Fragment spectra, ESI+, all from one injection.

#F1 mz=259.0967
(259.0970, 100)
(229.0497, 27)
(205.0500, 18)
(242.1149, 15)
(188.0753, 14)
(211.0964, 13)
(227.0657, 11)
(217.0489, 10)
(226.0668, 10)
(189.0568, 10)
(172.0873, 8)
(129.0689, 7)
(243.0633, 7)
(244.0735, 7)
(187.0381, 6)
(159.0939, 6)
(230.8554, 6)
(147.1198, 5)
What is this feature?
Ion formula C15H15O4+; adduct and structure open. It comes off at 2.3 min.

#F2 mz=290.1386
(290.1383, 100) = precursor
(218.0809, 34) = C12H12NO3+ (C4H8O lost)
(272.1295, 18)
(242.0826, 11)
(188.0704, 8) = C11H10NO2+
(240.0998, 4)
(160.0784, 4)
(273.1302, 3)
(190.0898, 2)
(257.1043, 2)
(232.0979, 2) = C13H14NO3+ (C3H6O lost)
(220.0665, 1)
(229.0900, 1)
(117.0566, 1)
(176.0696, 1)
(239.0347, 1)
(172.0802, 1)
(219.0864, 1)
Which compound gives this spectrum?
Ion C16H20NO4+, likely [M+H]+ of C16H19NO4; structure open. Estimated probability 0.88. It comes off at 2.3 min.
Structure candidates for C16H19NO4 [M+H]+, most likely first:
  Balfourodine, COc1cccc2c(=O)c3c(n(C)c12)OC(C(C)(C)O)C3: 0.12
  COc1cccc2c3c(c(=O)n(C)c12)CC(C(C)(C)O)O3: 0.12
  COc1c2c(nc3c(OC)cccc13)OC(C)(C)C(O)C2: 0.07
  COc1c2c(nc3c(OC)cccc13)OC(C(C)(C)O)C2: 0.04
  not listed: 0.65

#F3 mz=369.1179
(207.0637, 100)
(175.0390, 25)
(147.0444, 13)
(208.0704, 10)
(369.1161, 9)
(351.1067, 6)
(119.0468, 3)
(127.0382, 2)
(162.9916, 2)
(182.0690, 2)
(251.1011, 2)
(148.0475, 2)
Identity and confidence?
Ion formula C17H21O9+; adduct and structure open. A better scan would help confirm this. It comes off at 2.3 min.

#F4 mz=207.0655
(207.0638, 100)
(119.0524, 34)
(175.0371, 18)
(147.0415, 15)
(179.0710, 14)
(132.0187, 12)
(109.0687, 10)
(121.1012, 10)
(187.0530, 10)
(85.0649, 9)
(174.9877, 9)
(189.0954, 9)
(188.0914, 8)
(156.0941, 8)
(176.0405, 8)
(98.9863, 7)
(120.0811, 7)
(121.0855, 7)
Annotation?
Precursor loses CO to 179.0710. Low-mass fragments fit 85.0649 C5H9O+. It comes off at 2.3 min.

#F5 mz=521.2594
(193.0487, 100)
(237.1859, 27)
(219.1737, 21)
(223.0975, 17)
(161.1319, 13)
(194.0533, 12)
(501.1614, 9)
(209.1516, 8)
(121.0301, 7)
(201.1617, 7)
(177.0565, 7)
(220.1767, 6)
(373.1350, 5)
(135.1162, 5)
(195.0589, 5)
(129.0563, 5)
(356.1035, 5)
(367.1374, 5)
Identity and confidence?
Ion C24H41O12+, likely [M+H]+ of C24H40O12; structure open. It comes off at 2.3 min.

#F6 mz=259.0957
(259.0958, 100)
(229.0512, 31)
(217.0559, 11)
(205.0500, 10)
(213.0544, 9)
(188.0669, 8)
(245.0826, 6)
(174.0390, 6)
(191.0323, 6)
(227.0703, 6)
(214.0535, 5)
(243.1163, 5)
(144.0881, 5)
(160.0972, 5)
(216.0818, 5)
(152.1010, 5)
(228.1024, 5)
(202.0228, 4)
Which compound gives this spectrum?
Ion formula C15H15O4+; adduct and structure open. A better scan would help confirm this. It comes off at 2.4 min.

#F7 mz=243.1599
(207.1385, 100) = C13H19O2+ (2 H2O lost)
(231.0881, 86)
(225.1491, 70) = C13H21O3+ (H2O lost)
(179.1436, 35) = C12H19O+ (CH2O2 + H2O lost)
(123.0805, 18) = C8H11O+
(222.0852, 16)
(111.0817, 12)
(137.1328, 12) = C10H17+
(189.1286, 11) = C13H17O+ (3 H2O lost)
(208.1425, 10)
(161.1336, 10) = C12H17+ (CH6O4 lost)
(226.1499, 10)
(151.0778, 8)
(95.0858, 8) = C7H11+
(135.0830, 7)
(121.0999, 7)
(135.1169, 6) = C10H15+
(165.0915, 6) = C10H13O2+ (C3H10O2 lost)
Identity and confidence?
Ion C13H23O4+, likely [M+H]+ of C13H22O4; structure open. Estimated probability 0.80. It comes off at 2.5 min.

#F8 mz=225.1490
(207.1380, 100) = C13H19O2+ (H2O lost)
(225.1492, 57) = precursor
(179.1417, 22)
(95.0868, 17)
(137.1323, 12) = C10H17+ (C3H4O3 lost)
(189.1277, 12) = C13H17O+ (2 H2O lost)
(208.1422, 10)
(135.1162, 8) = C10H15+ (C3H6O3 lost)
(151.0754, 8) = C9H11O2+ (C4H10O lost)
(165.0890, 6)
(123.0800, 6) = C8H11O+
(135.0795, 5)
(147.1175, 5) = C11H15+ (C2H6O3 lost)
(121.1026, 5)
(83.0484, 5) = C5H7O+
(119.0896, 4)
(141.0882, 4)
(161.1309, 4)
Identity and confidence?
Ion formula C13H21O3+; adduct and structure open. A better scan would help confirm this. Estimated probability 0.96. It comes off at 2.5 min.

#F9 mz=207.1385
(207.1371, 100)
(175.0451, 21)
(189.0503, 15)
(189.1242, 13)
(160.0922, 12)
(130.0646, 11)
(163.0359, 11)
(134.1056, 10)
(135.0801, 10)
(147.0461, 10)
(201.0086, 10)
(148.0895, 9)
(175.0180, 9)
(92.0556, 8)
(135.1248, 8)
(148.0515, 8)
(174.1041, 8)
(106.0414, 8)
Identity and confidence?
Ion formula C13H19O2+; adduct and structure open. A better scan would help confirm this. It comes off at 2.5 min.

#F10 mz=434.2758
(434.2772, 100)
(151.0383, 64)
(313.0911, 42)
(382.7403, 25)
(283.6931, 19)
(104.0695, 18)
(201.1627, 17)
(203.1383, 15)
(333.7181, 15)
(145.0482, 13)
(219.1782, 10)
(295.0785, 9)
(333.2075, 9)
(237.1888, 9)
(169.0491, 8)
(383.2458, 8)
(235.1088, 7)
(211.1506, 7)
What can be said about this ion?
Ion formula probably C21H40NO8+. Another ion of the same compound would help confirm this. It comes off at 2.5 min.

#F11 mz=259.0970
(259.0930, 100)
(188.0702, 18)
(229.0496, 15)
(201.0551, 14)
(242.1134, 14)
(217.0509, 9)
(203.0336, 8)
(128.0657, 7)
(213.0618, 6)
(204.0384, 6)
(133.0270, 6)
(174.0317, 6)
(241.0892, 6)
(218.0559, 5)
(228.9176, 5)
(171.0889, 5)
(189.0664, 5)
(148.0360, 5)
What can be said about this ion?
Precursor loses C3H6 to 217.0509, C4H8 to 203.0336. It comes off at 2.5 min.

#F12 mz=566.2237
(224.1072, 100) = C15H14NO+
(242.1176, 86) = C15H16NO2+
(225.1108, 15)
(105.0332, 14) = C7H5O+
(243.1214, 12)
(404.1712, 4)
What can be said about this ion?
Ion C27H36NO12+, likely [M+H]+ of C27H35NO12; structure open. Estimated probability 0.90. It comes off at 2.6 min.

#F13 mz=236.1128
(159.0651, 100) = C7H11O4+ (C2H7NO2 lost)
(157.0973, 13)
(194.8204, 10)
(175.0643, 10)
(200.1564, 10)
(168.0824, 9)
(219.0939, 8)
(218.0261, 7)
(185.0991, 7)
(160.0641, 7)
(201.0944, 7)
(127.0787, 6)
(207.0155, 6)
(220.0627, 6)
(154.9830, 6)
(158.9966, 6)
(157.0628, 6)
(116.9862, 5)
Identity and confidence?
[M+NH4]+ of C9H14O6, probably triacetin, CC(=O)OCC(COC(C)=O)OC(C)=O. A better scan would help confirm this. Estimated probability 0.83. It comes off at 2.6 min.
Structure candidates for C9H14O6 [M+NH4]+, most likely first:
  triacetin, CC(=O)OCC(COC(C)=O)OC(C)=O: 0.83
  not listed: 0.17

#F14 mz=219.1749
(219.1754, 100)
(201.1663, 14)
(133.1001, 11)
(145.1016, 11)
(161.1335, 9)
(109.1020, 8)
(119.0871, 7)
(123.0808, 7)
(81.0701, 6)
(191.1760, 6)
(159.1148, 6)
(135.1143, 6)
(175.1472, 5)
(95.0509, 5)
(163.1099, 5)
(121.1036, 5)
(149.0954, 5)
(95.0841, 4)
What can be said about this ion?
Ion formula C15H23O+; adduct and structure open. It comes off at 2.6 min.

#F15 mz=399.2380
(219.1743, 100) = C15H23O+
(201.1629, 49)
(161.1338, 21)
(135.1171, 16) = C10H15+
(159.1162, 14) = C12H15+
(191.1784, 13)
(145.1013, 12) = C11H13+
(202.1665, 10)
(220.1778, 10)
(119.0860, 10) = C9H11+
(125.0971, 9) = C8H13O+
(109.1018, 9) = C8H13+
(121.1013, 8) = C9H13+
(163.0579, 7)
(163.1124, 7) = C11H15O+
(95.0852, 6) = C7H11+
(123.1165, 6) = C9H15+
(107.0861, 6) = C8H11+
Identity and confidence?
Ion C21H35O7+, likely [M+H]+ of C21H34O7; structure open. Estimated probability 0.82. It comes off at 2.6 min.

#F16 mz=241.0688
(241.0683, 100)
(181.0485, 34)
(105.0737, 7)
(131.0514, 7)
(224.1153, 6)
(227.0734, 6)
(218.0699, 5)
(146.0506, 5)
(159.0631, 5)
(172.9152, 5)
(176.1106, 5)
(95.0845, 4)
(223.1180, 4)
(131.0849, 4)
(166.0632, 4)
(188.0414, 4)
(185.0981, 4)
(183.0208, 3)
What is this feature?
Ion formula probably C9H14NaO6+. A better scan would help confirm this. It comes off at 2.6 min.

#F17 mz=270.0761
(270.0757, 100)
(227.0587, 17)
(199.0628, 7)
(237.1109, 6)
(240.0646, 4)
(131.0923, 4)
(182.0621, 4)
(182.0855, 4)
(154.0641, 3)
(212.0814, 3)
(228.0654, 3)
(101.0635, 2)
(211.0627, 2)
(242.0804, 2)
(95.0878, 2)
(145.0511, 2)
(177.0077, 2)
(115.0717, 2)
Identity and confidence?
Ion C15H12NO4+, likely [M+H]+ of C15H11NO4; structure open. It comes off at 2.7 min.

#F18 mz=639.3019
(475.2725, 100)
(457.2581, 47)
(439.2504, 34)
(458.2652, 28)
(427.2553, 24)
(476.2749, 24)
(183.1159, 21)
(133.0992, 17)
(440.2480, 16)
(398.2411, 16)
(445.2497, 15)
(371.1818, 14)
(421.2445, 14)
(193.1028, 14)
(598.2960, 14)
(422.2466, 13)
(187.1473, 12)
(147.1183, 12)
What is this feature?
Not annotated. It comes off at 2.7 min.

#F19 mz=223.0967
(121.0276, 100) = C7H5O2+
(223.0958, 88) = precursor
(122.0322, 23)
(85.0626, 17)
(141.9603, 15)
(124.0824, 10)
(178.0817, 9)
(132.0433, 9)
(205.0421, 9)
(176.9711, 8)
(147.1196, 8)
(195.0757, 8)
(177.9493, 7)
(219.0781, 7)
(207.0558, 6)
(181.0490, 5) = C9H9O4+ (C3H6 lost)
Annotation?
Ion formula probably C12H15O4+. Estimated probability 0.64. It comes off at 2.7 min.

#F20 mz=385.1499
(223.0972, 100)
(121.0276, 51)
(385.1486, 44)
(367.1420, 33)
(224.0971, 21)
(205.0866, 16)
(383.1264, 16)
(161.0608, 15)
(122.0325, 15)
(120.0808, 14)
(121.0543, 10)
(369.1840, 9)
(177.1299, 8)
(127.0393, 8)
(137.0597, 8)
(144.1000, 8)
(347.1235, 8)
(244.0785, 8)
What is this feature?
Precursor loses C6H10O5 to 223.0972, C6H12O6 to 205.0866. Low-mass fragments fit 127.0393 C6H7O3+, 120.0808 C8H10N+. It comes off at 2.7 min.

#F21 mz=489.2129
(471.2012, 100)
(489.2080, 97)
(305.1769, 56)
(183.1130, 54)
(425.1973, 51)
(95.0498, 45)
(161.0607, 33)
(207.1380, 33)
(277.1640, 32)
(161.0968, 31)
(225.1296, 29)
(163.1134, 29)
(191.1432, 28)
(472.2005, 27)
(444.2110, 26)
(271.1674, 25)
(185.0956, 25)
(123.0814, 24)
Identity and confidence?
Precursor loses CH2O2 + H2O to 425.1973. It comes off at 2.7 min.

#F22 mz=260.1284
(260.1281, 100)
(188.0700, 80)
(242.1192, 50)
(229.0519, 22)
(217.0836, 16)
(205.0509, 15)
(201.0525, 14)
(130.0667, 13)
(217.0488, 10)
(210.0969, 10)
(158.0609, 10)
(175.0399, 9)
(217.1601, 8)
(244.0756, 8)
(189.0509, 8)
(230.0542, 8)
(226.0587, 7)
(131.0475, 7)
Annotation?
Ion C15H18NO3+, likely [M+H]+ of C15H17NO3; structure open. It comes off at 2.7 min.

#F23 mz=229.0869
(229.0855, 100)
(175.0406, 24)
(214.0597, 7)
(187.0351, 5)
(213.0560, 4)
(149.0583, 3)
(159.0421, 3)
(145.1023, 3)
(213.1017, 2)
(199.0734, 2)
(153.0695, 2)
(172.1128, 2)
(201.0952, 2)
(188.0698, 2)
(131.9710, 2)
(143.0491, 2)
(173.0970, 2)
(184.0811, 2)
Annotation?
Ion formula C14H13O3+; adduct and structure open. A better scan would help confirm this. It comes off at 2.8 min.

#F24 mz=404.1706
(224.1076, 100) = C15H14NO+
(105.0338, 36) = C7H5O+
(242.1184, 33) = C15H16NO2+
(225.1107, 14)
(243.1235, 4)
(106.0377, 3)
Best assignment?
Tentatively O=C(NCC(OC1OC(CO)C(O)C(O)C1O)c1ccccc1)c1ccccc1 or a related isomer (C21H25NO7, [M+H]+). Estimated probability 0.70. It comes off at 2.8 min.
Structure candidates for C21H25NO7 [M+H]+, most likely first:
  O=C(NCC(OC1OC(CO)C(O)C(O)C1O)c1ccccc1)c1ccccc1: 0.70
  not listed: 0.30

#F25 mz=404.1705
(224.1068, 100) = C15H14NO+
(105.0332, 39) = C7H5O+
(242.1155, 29) = C12H18O5+•
(225.1083, 12)
(243.1209, 8)
(263.0941, 3)
What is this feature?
Tentatively O=C(NCC(OC1OC(CO)C(O)C(O)C1O)c1ccccc1)c1ccccc1 or a related isomer (C21H25NO7, [M+H]+). Estimated probability 0.69. It comes off at 2.9 min.
Structure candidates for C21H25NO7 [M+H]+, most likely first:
  O=C(NCC(OC1OC(CO)C(O)C(O)C1O)c1ccccc1)c1ccccc1: 0.69
  not listed: 0.31

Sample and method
Organism or sample type: Citrus sinensis
Mass spectrometer: maXis 4G
Study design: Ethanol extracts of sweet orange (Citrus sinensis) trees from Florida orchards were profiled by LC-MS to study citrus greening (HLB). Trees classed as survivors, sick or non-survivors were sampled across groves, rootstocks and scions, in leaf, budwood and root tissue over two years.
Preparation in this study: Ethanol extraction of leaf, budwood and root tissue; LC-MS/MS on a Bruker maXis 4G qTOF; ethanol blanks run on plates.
Sample: extract: ethanol; health: Sick; disease rating: 4; material: Roots; genotype: rootstock Swingle; strain: Valencia scion; setting: orchard grove
Study: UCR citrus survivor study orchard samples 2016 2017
